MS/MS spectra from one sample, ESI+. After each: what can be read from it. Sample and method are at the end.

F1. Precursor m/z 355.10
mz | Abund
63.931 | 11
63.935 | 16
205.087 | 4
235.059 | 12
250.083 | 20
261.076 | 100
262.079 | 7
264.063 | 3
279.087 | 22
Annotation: Unassigned. Retention time: 3.5 min.

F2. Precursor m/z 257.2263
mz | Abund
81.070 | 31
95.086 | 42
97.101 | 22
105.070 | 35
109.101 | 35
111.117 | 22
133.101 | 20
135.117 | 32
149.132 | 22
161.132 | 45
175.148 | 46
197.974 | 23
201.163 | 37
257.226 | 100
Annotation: Small ions: 149.132 C11H17+, 135.117 C10H15+, 133.101 C10H13+, 111.117 C8H15+, 109.101 C8H13+, 105.070 C8H9+, 97.101 C7H13+, 95.086 C7H11+, 81.070 C6H9+. Retention time: 3.5 min.

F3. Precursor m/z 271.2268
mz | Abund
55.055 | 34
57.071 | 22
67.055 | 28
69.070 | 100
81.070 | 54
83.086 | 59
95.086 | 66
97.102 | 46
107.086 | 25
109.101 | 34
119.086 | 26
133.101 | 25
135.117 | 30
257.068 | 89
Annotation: Small ions: 109.101 C8H13+, 97.102 C7H13+, 95.086 C7H11+, 83.086 C6H11+, 81.070 C6H9+, 69.070 C5H9+, 67.055 C5H7+. Retention time: 3.7 min.

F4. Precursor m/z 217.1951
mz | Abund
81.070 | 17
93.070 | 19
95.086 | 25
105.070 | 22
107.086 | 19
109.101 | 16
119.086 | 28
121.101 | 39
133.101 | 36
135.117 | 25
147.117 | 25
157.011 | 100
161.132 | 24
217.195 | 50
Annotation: Small ions: 161.132 C12H17+, 147.117 C11H15+, 135.117 C10H15+, 133.101 C10H13+, 121.101 C9H13+, 119.086 C9H11+, 109.101 C8H13+, 107.086 C8H11+, 105.070 C8H9+, 95.086 C7H11+, 93.070 C7H9+, 81.070 C6H9+. Retention time: 3.7 min.

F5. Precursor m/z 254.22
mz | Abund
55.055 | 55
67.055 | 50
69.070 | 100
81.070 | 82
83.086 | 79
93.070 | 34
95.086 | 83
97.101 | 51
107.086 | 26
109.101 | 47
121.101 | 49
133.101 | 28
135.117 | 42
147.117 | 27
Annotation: Unknown. Retention time: 3.7 min.

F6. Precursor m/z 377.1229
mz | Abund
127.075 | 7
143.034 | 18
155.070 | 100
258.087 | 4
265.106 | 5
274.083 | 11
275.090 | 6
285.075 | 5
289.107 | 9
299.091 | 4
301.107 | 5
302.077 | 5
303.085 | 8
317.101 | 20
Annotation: Small ions: 155.070 C8H11O3+, 143.034 C6H7O4+. Retention time: 3.7 min.

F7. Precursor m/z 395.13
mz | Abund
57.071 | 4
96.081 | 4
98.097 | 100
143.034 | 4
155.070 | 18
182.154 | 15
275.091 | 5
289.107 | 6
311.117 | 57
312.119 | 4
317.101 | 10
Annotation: Small ions: 155.070 C8H11O3+, 98.097 C6H12N+. Retention time: 3.7 min.

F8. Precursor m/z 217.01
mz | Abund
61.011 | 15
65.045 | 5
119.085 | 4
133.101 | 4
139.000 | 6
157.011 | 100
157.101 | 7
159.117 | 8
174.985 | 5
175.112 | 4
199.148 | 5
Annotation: No confident match or formula. Retention time: 3.8 min.

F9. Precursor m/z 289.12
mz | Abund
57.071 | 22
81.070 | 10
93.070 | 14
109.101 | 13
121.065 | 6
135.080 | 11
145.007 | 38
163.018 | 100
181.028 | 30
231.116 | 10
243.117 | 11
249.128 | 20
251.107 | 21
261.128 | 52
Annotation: Small ions: 135.080 C9H11O+, 121.065 C8H9O+, 109.101 C8H13+, 93.070 C7H9+, 81.070 C6H9+. Retention time: 3.8 min.

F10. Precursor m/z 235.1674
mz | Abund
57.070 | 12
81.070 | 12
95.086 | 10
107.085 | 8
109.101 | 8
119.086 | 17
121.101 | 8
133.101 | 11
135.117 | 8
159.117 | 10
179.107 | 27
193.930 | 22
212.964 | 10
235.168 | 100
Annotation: Small ions: 159.117 C12H15+, 133.101 C10H13+, 121.101 C9H13+, 119.086 C9H11+, 109.101 C8H13+, 95.086 C7H11+, 81.070 C6H9+. Retention time: 3.8 min.

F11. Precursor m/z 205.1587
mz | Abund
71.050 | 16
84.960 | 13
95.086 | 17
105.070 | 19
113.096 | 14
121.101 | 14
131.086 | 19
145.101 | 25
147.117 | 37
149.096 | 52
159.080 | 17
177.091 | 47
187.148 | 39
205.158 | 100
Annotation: Small ions: 149.096 C10H13O+, 147.117 C11H15+, 145.101 C11H13+, 131.086 C10H11+, 121.101 C9H13+, 113.096 C7H13O+, 105.070 C8H9+, 95.086 C7H11+. Retention time: 3.9 min.

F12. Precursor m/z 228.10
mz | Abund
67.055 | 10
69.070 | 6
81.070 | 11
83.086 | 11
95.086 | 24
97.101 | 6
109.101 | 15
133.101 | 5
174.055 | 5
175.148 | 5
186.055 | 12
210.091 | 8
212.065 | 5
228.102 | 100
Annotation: Small ions: 133.101 C10H13+, 109.101 C8H13+, 97.101 C7H13+, 95.086 C7H11+, 83.086 C6H11+, 81.070 C6H9+, 69.070 C5H9+, 67.055 C5H7+. Retention time: 3.9 min.

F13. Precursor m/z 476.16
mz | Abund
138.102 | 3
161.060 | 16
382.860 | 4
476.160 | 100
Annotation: Tentative composition C22H28NaO10+. The selected precursor is its M+1 isotope peak. Retention time: 3.9 min.

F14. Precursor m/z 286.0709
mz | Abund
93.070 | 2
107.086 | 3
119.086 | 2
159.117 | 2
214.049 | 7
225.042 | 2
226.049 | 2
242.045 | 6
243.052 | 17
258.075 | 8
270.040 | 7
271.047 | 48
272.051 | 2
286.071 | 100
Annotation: Not annotated. Retention time: 3.9 min.

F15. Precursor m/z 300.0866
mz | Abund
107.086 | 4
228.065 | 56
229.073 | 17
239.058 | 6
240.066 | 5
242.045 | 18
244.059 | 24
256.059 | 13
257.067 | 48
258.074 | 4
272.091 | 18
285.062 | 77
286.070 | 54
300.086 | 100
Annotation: Small ions: 107.086 C8H11+. Retention time: 4.0 min.

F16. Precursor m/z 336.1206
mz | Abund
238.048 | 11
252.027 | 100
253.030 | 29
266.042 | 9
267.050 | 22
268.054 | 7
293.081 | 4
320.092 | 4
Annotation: Unknown. Retention time: 4.0 min.

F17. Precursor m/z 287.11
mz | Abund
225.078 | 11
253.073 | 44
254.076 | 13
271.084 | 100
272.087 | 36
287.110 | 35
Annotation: Tentatively 2-hydroxy-1,3-dimethoxy-10-methylacridin-9-one, COc1cc2c(c(OC)c1O)c(=O)c1ccccc1n2C or a related isomer (C16H15NO4, [M+H]+). The selected precursor is its M+1 isotope peak. Retention time: 4.0 min.

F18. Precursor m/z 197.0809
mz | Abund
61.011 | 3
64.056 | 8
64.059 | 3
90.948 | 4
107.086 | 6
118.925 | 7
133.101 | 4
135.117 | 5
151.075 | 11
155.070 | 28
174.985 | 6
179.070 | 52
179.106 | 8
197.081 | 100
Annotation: Small ions: 155.070 C8H11O3+, 107.086 C8H11+. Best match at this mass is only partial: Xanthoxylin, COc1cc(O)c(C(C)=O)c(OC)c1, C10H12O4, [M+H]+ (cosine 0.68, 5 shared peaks). Retention time: 4.1 min.

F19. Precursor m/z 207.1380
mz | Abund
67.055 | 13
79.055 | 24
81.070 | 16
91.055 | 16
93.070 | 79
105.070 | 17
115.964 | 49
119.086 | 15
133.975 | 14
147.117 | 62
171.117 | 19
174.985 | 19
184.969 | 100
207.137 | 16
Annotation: Small ions: 147.117 C11H15+, 119.086 C9H11+, 105.070 C8H9+, 93.070 C7H9+, 91.055 C7H7+, 81.070 C6H9+, 79.055 C6H7+, 67.055 C5H7+. Commonly read as 91.055 (benzyl or tropylium), though other structures fit. Retention time: 4.1 min.

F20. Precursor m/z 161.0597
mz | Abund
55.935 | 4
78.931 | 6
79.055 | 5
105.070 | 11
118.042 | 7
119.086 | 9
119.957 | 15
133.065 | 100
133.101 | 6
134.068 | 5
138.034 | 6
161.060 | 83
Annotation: Small ions: 133.065 C9H9O+, 105.070 C8H9+, 79.055 C6H7+. Retention time: 4.1 min.

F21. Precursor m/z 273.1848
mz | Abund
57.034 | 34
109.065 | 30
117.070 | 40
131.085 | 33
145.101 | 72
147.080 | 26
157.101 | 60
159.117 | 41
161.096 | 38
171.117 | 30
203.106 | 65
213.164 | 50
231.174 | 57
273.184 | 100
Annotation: Small ions: 171.117 C13H15+, 161.096 C11H13O+, 159.117 C12H15+, 157.101 C12H13+, 145.101 C11H13+, 131.085 C10H11+, 117.070 C9H9+, 109.065 C7H9O+. Retention time: 4.1 min.

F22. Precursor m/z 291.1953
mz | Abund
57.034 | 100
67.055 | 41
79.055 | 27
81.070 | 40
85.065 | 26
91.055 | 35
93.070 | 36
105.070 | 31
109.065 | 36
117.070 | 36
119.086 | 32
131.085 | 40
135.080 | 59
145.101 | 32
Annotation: Small ions: 145.101 C11H13+, 135.080 C9H11O+, 131.085 C10H11+, 119.086 C9H11+, 117.070 C9H9+, 109.065 C7H9O+, 105.070 C8H9+, 93.070 C7H9+, 91.055 C7H7+, 85.065 C5H9O+, 81.070 C6H9+, 79.055 C6H7+, 67.055 C5H7+. Commonly read as 91.055 (benzyl or tropylium), though other structures fit. Retention time: 4.1 min.

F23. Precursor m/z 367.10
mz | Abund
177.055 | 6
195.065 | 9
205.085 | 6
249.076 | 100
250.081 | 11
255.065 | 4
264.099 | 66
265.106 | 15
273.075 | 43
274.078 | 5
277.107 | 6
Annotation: No confident match or formula. Retention time: 4.1 min.

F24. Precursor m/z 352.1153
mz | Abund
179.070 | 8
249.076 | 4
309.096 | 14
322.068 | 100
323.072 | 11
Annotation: No confident match or formula. Retention time: 4.1 min.

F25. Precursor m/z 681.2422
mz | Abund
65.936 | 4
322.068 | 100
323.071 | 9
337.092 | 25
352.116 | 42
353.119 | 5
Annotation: No annotation. Retention time: 4.1 min.

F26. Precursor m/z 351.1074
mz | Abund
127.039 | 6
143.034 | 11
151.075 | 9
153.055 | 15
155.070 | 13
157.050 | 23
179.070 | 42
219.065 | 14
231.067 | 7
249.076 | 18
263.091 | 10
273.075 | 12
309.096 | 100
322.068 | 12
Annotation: Small ions: 157.050 C7H9O4+, 155.070 C8H11O3+, 153.055 C8H9O3+, 127.039 C6H7O3+. Retention time: 4.2 min.

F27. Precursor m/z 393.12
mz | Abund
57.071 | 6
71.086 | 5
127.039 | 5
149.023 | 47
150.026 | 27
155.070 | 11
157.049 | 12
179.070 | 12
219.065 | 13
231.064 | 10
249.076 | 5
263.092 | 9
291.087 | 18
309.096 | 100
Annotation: Small ions: 155.070 C8H11O3+, 149.023 C8H5O3+. Commonly read as 149.023 (phthalate), though other structures fit. Retention time: 4.2 min.

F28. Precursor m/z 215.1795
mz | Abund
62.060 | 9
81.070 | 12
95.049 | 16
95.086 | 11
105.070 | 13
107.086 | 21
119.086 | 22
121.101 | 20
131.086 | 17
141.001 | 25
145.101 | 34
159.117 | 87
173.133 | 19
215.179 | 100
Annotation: Small ions: 173.133 C13H17+, 159.117 C12H15+, 145.101 C11H13+, 131.086 C10H11+, 121.101 C9H13+, 119.086 C9H11+, 107.086 C8H11+, 105.070 C8H9+, 95.086 C7H11+, 81.070 C6H9+. Retention time: 4.2 min.

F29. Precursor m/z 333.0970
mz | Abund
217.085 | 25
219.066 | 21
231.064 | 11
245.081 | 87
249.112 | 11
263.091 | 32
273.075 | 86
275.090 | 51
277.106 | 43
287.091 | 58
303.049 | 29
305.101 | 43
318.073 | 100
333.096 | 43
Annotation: Unknown. Retention time: 4.2 min.

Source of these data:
Sample origin: Euphorbiaceae
Instrument: Q-Exactive Plus
Preparation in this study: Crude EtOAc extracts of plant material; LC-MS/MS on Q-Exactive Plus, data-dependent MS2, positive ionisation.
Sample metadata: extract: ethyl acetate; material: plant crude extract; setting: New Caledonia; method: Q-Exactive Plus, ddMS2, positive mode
Project: New Caledonian Euphorbiaceae part2
